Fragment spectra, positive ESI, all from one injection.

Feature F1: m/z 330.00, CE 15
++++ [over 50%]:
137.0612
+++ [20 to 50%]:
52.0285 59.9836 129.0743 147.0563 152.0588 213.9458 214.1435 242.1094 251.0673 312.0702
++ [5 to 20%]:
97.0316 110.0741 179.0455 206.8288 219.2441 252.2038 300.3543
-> Unknown. Eluted at 1.4 min.

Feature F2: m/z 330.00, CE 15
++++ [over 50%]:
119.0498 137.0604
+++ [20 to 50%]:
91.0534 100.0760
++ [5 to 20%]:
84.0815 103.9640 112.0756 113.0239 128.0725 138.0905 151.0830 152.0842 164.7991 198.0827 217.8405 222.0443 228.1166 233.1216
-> Not annotated. Eluted at 1.4 min.

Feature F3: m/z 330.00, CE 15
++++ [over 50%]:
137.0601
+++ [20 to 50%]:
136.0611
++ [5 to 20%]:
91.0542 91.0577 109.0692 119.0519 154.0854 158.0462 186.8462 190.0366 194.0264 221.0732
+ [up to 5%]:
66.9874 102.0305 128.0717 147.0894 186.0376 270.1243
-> Unknown. Eluted at 1.7 min.

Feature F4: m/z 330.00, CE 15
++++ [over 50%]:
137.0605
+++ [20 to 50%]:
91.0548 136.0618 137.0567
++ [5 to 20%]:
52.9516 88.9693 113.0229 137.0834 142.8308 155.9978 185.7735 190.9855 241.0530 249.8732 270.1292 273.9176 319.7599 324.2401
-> Unknown. Eluted at 1.7 min.

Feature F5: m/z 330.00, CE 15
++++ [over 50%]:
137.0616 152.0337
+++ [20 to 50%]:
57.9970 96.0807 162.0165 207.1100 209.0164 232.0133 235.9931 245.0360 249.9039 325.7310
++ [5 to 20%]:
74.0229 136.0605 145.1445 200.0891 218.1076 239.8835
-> Unassigned. Eluted at 1.8 min.

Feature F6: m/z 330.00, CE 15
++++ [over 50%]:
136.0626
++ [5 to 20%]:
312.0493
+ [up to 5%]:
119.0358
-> No confident match or formula. Eluted at 2.1 min.

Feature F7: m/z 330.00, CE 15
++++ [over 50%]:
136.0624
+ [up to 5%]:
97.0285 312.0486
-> No annotation. Eluted at 2.2 min.

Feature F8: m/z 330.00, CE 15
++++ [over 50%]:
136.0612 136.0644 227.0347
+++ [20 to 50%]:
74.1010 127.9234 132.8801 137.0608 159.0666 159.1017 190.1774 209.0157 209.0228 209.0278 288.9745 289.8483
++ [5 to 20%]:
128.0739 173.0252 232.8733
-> Not annotated. Eluted at 2.3 min.

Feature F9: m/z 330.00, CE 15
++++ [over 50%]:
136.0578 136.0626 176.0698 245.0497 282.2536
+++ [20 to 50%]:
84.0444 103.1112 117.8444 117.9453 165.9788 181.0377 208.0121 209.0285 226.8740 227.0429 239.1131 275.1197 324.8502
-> Unassigned. Eluted at 2.4 min.

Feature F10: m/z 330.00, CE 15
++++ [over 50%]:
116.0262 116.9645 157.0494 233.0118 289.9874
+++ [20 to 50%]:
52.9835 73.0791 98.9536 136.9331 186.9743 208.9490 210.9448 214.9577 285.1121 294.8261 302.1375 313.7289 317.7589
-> Not annotated. Eluted at 3.3 min.

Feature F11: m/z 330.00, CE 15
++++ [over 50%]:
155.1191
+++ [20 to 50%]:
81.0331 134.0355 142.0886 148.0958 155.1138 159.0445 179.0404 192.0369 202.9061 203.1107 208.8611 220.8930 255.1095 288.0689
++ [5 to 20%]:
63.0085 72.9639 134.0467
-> No confident match or formula. Eluted at 4.2 min.

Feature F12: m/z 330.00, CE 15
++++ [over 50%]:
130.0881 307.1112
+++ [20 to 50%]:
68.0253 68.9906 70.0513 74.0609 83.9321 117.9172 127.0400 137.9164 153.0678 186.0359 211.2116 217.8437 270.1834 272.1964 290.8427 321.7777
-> Unassigned. Eluted at 4.3 min.

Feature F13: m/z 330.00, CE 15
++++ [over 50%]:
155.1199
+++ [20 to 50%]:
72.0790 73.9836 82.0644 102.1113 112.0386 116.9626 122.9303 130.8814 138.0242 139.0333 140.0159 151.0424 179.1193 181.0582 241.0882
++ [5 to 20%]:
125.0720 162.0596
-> No annotation. Eluted at 4.7 min.

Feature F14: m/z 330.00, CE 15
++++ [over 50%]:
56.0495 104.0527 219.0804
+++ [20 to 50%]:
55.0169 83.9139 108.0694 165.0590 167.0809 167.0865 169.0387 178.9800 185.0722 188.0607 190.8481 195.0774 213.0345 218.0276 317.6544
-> Unassigned. Eluted at 4.8 min.

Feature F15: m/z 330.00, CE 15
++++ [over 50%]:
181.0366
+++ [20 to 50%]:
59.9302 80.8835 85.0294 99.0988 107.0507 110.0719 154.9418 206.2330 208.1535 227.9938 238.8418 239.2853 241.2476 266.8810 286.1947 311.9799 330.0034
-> No confident match or formula. Eluted at 4.9 min.

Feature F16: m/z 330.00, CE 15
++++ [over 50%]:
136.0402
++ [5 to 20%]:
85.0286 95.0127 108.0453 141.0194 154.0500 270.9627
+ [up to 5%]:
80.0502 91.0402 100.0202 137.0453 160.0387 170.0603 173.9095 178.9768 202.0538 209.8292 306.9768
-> Unknown. Eluted at 5.1 min.

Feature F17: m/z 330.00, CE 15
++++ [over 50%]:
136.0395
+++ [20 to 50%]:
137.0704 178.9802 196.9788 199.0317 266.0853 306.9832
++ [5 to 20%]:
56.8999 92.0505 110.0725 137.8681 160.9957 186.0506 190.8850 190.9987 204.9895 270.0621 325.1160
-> No confident match or formula. Eluted at 5.1 min.

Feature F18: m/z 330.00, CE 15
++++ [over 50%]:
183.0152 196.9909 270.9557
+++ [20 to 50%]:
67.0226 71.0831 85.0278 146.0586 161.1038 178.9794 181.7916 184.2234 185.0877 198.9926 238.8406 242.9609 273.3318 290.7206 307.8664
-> Unassigned. Eluted at 5.2 min.

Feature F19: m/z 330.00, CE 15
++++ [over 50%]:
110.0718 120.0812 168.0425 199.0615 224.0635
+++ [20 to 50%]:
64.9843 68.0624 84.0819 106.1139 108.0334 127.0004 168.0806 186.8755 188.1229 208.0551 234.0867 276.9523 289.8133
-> Unknown. Eluted at 5.5 min.

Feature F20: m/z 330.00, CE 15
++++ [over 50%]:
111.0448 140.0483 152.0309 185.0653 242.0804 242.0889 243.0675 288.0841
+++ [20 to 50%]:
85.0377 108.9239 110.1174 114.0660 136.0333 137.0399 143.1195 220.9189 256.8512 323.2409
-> Unassigned. Eluted at 5.8 min.

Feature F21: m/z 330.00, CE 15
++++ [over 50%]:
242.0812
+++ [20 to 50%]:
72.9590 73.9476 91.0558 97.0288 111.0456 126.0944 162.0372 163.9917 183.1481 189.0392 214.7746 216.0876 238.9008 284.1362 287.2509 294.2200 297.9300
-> No annotation. Eluted at 5.9 min.

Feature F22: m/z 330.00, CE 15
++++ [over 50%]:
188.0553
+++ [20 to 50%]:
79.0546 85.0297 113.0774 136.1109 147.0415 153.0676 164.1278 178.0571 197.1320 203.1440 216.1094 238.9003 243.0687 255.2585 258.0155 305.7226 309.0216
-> No confident match or formula. Eluted at 5.9 min.

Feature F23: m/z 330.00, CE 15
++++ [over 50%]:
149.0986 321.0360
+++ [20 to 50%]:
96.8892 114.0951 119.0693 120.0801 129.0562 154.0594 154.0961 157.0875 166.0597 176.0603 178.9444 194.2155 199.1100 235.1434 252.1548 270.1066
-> Not annotated. Eluted at 6.1 min.

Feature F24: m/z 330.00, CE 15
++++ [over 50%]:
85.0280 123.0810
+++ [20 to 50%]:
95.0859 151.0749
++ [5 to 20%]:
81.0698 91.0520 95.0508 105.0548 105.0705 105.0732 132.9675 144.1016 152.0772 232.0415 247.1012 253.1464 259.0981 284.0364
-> Unassigned. Eluted at 6.5 min.

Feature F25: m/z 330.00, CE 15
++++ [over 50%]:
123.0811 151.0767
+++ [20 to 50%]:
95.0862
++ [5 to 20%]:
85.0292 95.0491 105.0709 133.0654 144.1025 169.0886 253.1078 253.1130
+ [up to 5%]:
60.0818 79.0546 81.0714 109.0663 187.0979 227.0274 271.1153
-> No confident match or formula. Eluted at 6.5 min.

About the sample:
Acquired on: Waters SYNAPT G2-S
